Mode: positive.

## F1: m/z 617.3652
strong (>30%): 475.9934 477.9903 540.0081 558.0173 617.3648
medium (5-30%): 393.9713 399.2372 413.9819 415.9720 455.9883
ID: Ion C26H49N8O9+, likely [M+H]+ of C26H48N8O9; structure open. Some main peaks are unassigned, so the spectrum may be mixed. Observed at 2.8 min.

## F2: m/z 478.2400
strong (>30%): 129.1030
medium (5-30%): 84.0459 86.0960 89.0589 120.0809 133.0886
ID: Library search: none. No confident formula. Fragments with one fitting formula: 129.1030 C6H13N2O+, 120.0809 C8H10N+. Often a marker: 120.0809 (phenylalanine immonium); isomers are possible. Observed at 3.0 min.

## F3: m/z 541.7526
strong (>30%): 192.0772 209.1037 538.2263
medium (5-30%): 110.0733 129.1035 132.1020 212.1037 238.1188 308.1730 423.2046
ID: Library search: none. No confident formula. Fragments with one fitting formula: 129.1035 C6H13N2O+. Observed at 3.1 min.

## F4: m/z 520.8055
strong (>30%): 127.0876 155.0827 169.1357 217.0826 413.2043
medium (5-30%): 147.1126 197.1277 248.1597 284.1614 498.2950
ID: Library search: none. No confident formula. Fragments with one fitting formula: 155.0827 C7H11N2O2+, 127.0876 C6H11N2O+. Observed at 3.2 min.

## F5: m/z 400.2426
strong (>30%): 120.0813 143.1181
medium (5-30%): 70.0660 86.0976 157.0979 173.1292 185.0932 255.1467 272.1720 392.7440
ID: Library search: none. No confident formula. Fragments with one fitting formula: 173.1292 C8H17N2O2+, 157.0979 C7H13N2O2+, 120.0813 C8H10N+. Often a marker: 120.0813 (phenylalanine immonium); isomers are possible. Observed at 3.2 min.

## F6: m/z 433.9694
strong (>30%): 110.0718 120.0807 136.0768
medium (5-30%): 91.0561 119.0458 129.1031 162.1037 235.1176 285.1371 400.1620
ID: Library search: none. No confident formula. Fragments with one fitting formula: 136.0768 C8H10NO+, 129.1031 C6H13N2O+, 110.0718 C5H8N3+. Often a marker: 136.0768 (tyrosine immonium), 110.0718 (histidine immonium); isomers are possible. Observed at 3.3 min.

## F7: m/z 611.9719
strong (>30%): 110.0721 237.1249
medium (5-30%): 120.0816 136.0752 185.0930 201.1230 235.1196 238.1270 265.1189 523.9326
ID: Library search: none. No confident formula. Fragments with one fitting formula: 120.0816 C8H10N+, 110.0721 C5H8N3+. Often a marker: 120.0816 (phenylalanine immonium), 110.0721 (histidine immonium); isomers are possible. Observed at 3.3 min.

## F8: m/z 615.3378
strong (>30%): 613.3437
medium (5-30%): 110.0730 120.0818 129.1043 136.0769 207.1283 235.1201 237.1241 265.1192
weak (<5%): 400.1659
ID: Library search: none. No confident formula. Fragments with one fitting formula: 136.0769 C8H10NO+, 120.0818 C8H10N+. Observed at 3.3 min.

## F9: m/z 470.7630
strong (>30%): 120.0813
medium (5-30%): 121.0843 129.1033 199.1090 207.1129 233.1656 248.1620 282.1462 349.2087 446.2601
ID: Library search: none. No confident formula. Fragments with one fitting formula: 129.1033 C6H13N2O+, 120.0813 C8H10N+. Often a marker: 120.0813 (phenylalanine immonium); isomers are possible. Observed at 3.4 min.

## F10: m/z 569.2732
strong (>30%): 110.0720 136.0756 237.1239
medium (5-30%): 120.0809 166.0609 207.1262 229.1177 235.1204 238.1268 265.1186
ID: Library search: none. No confident formula. Fragments with one fitting formula: 120.0809 C8H10N+, 110.0720 C5H8N3+. Often a marker: 120.0809 (phenylalanine immonium), 110.0720 (histidine immonium); isomers are possible. Observed at 3.5 min.

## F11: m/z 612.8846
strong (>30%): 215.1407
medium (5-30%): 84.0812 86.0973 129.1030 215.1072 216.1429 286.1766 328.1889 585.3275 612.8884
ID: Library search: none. No confident formula. Fragments with one fitting formula: 129.1030 C6H13N2O+, 86.0973 C5H12N+, 84.0812 C5H10N+. Often a marker: 86.0973 (leucine or isoleucine immonium); isomers are possible. Observed at 3.6 min.

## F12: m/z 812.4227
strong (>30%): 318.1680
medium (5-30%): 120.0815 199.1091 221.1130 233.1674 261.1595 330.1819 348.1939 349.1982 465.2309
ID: Best ion formula, uncertain: C40H58N7O11+. (p = 0.69). Observed at 3.8 min.
Structure candidates for C40H57N7O11 [M+H]+, most likely first: CC(C)CC(NC(=O)C(N)Cc1ccccc1)C(=O)NC(CO)C(=O)NC(Cc1ccccc1)C(=O)N1CCCC1C(=O)NC(C(=O)NC(C(=O)O)C(C)O)C(C)O (in silico): 0.13; something else: 0.87

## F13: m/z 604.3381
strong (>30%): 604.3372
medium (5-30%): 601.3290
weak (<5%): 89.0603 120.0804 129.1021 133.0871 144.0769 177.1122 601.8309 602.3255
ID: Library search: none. No confident formula. Fragments with one fitting formula: 89.0603 C4H9O2+. Often a marker: 89.0603 (polyethylene glycol unit); isomers are possible. Observed at 4.0 min.

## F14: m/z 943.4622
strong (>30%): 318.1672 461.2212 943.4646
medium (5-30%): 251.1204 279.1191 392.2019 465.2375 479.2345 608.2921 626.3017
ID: Best ion formula, uncertain: C45H67N8O12S+. (p = 0.62). Observed at 4.0 min.

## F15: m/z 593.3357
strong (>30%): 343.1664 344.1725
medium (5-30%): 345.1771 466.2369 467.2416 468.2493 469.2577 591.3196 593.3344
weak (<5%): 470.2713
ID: Main product ions: 470.2713 C31H36NO3+, 466.2369 C26H32N3O5+, 343.1664 C19H23N2O4+. Ion C33H45N4O6+, likely [M+H]+ of C33H44N4O6; structure open. (p = 0.87). Observed at 4.1 min.
Structure candidates for C33H44N4O6 [M+H]+, most likely first: CCC1=C(C)C(=O)NC1CC1=NC(=Cc2[nH]c(CC3NC(=O)C(CC)C3C)c(C)c2CCC(=O)O)C(CCC(=O)O)=C1C (in silico): 0.12; CCC=C(C)C(Cc1[nH]c(C=C2N=C(CC3NC(=O)C(C)=C3CC)C(C)=C2CCC(=O)O)c(CCC(=O)O)c1C)NC=O: 0.04; something else: 0.84

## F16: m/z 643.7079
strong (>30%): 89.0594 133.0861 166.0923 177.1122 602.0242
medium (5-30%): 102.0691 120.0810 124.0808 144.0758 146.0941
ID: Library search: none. No confident formula. Fragments with one fitting formula: 120.0810 C8H10N+. Often a marker: 120.0810 (phenylalanine immonium); isomers are possible. Observed at 4.4 min.

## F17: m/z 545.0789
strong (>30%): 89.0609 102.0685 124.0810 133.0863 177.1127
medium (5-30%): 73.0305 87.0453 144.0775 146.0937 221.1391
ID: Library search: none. No confident formula. Observed at 4.5 min.

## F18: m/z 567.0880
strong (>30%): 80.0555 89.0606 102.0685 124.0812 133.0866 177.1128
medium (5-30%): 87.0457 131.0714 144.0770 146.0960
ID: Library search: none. No confident formula. Fragments with one fitting formula: 131.0714 C6H11O3+, 89.0606 C4H9O2+. Often a marker: 89.0606 (polyethylene glycol unit); isomers are possible. Observed at 4.5 min.

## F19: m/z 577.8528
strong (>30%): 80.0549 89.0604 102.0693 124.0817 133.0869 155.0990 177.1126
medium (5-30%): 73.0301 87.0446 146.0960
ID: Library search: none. No confident formula. Fragments with one fitting formula: 89.0604 C4H9O2+, 87.0446 C4H7O2+. Often a marker: 89.0604 (polyethylene glycol unit); isomers are possible. Observed at 4.5 min.

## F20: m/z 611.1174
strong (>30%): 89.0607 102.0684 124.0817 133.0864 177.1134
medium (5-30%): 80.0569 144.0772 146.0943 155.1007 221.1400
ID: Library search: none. No confident formula. Fragments with one fitting formula: 89.0607 C4H9O2+. Often a marker: 89.0607 (polyethylene glycol unit); isomers are possible. Observed at 4.6 min.

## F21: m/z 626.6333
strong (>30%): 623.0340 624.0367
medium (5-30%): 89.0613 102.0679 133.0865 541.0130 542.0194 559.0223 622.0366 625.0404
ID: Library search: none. No confident formula. Observed at 4.6 min.

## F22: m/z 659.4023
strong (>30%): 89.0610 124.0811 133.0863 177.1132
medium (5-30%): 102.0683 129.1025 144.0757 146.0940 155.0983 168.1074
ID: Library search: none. No confident formula. Fragments with one fitting formula: 129.1025 C6H13N2O+. Observed at 4.6 min.

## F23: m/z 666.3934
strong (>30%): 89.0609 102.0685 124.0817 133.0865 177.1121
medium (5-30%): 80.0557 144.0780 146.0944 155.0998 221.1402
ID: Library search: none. No confident formula. Observed at 4.6 min.

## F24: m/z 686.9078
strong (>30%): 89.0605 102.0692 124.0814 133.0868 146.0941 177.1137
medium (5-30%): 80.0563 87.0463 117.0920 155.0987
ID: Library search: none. No confident formula. Fragments with one fitting formula: 117.0920 C6H13O2+, 89.0605 C4H9O2+. Often a marker: 89.0605 (polyethylene glycol unit); isomers are possible. Observed at 4.7 min.

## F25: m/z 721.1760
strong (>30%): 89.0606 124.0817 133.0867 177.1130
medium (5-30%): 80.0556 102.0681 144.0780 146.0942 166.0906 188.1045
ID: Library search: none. No confident formula. Fragments with one fitting formula: 89.0606 C4H9O2+. Often a marker: 89.0606 (polyethylene glycol unit); isomers are possible. Observed at 4.7 min.

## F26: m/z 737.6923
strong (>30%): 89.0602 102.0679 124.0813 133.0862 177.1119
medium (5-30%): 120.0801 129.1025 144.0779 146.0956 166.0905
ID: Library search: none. No confident formula. Fragments with one fitting formula: 89.0602 C4H9O2+. Often a marker: 89.0602 (polyethylene glycol unit); isomers are possible. Observed at 4.7 min.

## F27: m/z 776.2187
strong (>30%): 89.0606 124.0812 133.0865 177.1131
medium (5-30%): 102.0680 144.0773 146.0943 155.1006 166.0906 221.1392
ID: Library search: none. No confident formula. Fragments with one fitting formula: 89.0606 C4H9O2+. Often a marker: 89.0606 (polyethylene glycol unit); isomers are possible. Observed at 4.7 min.

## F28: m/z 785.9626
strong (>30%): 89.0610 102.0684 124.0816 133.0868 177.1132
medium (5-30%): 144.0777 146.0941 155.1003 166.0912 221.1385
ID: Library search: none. No confident formula. Observed at 4.8 min.

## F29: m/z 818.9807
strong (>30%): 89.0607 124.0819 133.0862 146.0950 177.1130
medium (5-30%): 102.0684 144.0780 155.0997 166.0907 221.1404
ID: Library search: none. No confident formula. Fragments with one fitting formula: 89.0607 C4H9O2+. Often a marker: 89.0607 (polyethylene glycol unit); isomers are possible. Observed at 4.8 min.

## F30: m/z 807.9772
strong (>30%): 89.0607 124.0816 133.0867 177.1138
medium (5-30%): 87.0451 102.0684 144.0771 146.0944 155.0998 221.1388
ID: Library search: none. No confident formula. Fragments with one fitting formula: 89.0607 C4H9O2+, 87.0451 C4H7O2+. Often a marker: 89.0607 (polyethylene glycol unit); isomers are possible. Observed at 4.8 min.

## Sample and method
Organism or sample type: Homo sapiens
Acquired on: impact
Material: intestinal biopsy
Clinical group: inflammatory bowel disease
